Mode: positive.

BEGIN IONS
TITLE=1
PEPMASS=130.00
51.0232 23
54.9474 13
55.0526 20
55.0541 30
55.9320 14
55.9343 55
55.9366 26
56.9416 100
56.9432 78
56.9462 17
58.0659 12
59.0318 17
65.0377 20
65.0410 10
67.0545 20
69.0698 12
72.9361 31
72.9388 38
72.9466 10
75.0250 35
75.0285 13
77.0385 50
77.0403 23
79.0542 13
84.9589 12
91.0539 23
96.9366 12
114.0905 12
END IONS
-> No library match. No formula scored well. Retention time: 8.7 min.

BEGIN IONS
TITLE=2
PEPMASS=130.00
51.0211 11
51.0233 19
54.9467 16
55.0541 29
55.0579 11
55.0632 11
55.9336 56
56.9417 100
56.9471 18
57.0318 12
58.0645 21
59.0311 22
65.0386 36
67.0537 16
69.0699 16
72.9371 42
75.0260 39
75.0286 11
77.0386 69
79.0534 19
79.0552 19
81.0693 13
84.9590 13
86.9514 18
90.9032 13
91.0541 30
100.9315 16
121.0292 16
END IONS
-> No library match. No formula scored well. Retention time: 8.7 min.

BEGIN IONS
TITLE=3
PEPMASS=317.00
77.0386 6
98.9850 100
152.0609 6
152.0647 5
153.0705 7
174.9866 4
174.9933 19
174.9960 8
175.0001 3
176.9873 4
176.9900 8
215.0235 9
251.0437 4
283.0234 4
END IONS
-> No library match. No formula scored well. Fragments with one fitting formula: 77.0386 C6H5+. Retention time: 8.7 min.

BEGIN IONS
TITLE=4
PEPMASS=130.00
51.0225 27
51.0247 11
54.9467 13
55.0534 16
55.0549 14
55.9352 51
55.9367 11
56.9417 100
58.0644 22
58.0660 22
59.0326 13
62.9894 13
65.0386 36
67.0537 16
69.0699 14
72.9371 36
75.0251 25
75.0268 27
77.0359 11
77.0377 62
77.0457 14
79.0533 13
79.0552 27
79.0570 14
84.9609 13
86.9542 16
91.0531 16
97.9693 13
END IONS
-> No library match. No formula scored well. Retention time: 8.7 min.

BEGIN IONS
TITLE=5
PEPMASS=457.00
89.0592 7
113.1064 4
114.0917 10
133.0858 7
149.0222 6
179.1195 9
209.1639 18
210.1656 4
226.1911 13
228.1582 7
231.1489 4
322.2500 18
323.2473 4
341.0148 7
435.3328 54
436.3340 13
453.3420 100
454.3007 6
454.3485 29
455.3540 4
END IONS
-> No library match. No formula scored well. Fragments with one fitting formula: 133.0858 C6H13O3+, 114.0917 C6H12NO+. Retention time: 8.7 min.

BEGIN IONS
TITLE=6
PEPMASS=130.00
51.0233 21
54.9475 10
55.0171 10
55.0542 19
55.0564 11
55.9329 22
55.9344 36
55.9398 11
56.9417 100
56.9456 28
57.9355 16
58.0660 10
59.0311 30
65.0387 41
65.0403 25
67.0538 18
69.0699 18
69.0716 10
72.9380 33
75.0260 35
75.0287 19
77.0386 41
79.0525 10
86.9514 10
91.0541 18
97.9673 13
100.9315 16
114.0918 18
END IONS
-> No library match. No formula scored well. Retention time: 8.7 min.

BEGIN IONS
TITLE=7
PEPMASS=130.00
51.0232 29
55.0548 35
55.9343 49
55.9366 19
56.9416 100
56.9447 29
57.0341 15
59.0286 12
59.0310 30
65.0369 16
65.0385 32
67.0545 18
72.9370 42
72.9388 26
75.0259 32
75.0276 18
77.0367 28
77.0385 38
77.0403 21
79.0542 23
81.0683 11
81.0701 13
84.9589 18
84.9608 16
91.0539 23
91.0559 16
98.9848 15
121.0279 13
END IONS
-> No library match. No formula scored well. Retention time: 8.7 min.

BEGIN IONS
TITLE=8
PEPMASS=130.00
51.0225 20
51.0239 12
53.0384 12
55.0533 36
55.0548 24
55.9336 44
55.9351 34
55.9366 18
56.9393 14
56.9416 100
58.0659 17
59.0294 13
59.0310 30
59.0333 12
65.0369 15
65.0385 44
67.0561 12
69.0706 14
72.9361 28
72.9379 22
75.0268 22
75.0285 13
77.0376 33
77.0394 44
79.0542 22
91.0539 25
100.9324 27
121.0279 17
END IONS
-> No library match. No formula scored well. Retention time: 8.8 min.

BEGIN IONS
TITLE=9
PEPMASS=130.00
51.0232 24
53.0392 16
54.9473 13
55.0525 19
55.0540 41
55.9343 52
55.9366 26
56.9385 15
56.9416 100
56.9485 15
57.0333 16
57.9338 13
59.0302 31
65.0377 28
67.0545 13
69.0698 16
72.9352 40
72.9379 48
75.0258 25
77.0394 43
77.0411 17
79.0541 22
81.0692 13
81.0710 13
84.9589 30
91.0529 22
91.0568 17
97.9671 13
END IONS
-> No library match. No formula scored well. Retention time: 8.9 min.

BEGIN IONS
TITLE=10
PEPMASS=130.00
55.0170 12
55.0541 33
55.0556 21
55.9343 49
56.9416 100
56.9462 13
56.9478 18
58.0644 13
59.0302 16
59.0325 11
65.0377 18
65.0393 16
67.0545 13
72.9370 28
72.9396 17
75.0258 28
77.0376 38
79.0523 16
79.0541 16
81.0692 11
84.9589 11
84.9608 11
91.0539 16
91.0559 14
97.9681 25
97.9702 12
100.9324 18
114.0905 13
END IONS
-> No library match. No formula scored well. Retention time: 8.9 min.

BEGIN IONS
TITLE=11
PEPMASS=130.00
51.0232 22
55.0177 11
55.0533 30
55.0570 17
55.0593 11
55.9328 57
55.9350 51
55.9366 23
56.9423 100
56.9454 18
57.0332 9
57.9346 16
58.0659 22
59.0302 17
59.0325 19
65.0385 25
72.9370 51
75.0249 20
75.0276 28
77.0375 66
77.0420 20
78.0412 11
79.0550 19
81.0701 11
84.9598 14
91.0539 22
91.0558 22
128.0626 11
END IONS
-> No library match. No formula scored well. Retention time: 8.9 min.

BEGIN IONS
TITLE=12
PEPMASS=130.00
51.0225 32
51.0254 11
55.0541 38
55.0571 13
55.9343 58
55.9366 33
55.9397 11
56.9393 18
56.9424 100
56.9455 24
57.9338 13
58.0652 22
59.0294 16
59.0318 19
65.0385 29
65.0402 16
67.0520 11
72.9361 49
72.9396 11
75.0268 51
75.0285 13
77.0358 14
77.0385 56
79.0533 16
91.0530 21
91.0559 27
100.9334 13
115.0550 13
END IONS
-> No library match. No formula scored well. Retention time: 9.0 min.

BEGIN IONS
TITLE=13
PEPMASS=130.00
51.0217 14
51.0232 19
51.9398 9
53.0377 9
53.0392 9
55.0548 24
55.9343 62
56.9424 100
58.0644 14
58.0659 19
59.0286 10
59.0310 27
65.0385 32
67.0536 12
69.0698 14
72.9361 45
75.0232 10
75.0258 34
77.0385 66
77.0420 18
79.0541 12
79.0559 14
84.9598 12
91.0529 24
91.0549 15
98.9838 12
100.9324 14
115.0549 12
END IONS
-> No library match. No formula scored well. Retention time: 9.0 min.

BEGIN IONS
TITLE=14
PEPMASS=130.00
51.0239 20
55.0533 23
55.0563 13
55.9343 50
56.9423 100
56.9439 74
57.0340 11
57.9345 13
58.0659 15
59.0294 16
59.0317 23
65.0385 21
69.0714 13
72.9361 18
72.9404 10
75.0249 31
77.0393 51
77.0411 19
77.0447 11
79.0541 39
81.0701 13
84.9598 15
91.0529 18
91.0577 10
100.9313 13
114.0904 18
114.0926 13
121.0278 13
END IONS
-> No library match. No formula scored well. Retention time: 9.0 min.

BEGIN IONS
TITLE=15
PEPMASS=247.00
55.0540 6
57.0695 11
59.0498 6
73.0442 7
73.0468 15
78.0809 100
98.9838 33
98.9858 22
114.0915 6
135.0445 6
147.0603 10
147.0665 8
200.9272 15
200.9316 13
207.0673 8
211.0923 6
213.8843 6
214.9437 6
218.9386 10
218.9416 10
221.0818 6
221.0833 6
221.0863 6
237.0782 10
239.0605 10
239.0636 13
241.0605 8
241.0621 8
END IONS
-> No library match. No formula scored well. Fragments with one fitting formula: 55.0540 C4H7+. Retention time: 9.1 min.

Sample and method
Method: in-house method, reversed-phase LC-HRMS
Run type: blank
